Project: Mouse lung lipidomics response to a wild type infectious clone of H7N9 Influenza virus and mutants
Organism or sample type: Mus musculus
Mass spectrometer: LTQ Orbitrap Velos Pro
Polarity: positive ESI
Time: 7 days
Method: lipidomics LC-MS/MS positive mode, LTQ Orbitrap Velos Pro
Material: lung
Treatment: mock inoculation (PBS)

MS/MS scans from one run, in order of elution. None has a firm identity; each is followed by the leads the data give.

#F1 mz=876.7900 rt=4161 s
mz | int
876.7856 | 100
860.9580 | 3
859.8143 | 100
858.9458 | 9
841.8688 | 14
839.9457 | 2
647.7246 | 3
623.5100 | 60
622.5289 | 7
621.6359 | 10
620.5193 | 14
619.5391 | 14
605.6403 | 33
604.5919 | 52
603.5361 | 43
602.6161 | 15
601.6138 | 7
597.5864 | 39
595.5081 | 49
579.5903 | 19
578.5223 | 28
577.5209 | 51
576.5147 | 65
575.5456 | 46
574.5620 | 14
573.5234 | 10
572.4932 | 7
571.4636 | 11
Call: Best ion formula, uncertain: C55H104NO6+. What was isolated is the M+2 isotope of that ion.

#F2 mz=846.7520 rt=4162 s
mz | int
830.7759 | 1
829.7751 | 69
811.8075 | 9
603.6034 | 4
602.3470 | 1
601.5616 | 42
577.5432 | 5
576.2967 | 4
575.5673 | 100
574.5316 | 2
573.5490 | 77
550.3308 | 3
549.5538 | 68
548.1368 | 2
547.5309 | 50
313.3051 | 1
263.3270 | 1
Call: The ion is C53H100NO6+. This scan alone may not settle the call.

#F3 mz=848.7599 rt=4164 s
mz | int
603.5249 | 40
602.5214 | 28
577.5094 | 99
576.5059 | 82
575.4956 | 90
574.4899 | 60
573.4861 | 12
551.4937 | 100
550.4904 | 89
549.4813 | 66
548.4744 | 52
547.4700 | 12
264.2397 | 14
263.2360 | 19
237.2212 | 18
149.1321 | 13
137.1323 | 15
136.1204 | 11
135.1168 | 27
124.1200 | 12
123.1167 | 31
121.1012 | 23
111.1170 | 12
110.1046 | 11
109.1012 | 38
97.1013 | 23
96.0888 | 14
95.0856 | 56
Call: Best ion formula, uncertain: C53H100NO6+. What was isolated is the M+2 isotope of that ion.

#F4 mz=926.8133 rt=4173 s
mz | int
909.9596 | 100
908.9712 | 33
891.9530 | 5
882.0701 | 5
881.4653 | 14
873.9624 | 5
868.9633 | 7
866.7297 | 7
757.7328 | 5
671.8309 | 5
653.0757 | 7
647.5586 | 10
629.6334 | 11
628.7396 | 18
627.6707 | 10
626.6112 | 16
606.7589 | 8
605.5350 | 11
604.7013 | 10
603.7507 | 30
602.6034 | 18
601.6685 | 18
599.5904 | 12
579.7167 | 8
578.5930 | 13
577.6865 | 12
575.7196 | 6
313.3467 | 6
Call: Best ion formula, uncertain: C59H108NO6+.

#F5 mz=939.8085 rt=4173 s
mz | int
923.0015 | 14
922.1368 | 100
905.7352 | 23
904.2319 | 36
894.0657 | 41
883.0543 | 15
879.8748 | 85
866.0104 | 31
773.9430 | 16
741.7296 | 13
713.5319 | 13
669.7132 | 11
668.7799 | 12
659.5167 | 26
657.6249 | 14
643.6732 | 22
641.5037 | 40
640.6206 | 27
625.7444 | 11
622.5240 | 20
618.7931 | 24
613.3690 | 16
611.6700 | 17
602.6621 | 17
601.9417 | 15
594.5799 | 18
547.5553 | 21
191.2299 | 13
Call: Best ion formula, uncertain: C59H107N2O6+. This ion alone may not settle the call.

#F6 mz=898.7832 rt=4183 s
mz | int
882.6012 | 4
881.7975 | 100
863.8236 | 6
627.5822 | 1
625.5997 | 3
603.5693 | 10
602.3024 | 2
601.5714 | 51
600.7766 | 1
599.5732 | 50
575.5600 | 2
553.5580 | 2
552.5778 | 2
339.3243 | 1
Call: Best ion formula, uncertain: C57H104NO6+.

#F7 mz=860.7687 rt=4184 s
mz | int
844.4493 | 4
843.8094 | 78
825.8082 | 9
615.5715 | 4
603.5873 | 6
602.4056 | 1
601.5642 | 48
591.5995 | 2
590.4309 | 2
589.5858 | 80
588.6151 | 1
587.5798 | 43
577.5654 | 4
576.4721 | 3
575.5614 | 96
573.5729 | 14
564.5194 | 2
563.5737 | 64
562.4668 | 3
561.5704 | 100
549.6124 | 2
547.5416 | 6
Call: Best ion formula, uncertain: C54H102NO6+.

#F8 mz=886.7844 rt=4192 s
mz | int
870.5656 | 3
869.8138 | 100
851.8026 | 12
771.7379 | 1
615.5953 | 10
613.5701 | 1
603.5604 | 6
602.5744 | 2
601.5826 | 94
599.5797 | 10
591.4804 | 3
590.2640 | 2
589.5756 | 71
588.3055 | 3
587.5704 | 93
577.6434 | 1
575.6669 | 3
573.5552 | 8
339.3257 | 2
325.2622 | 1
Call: The ion is C56H104NO6+. This scan alone may not settle the call.
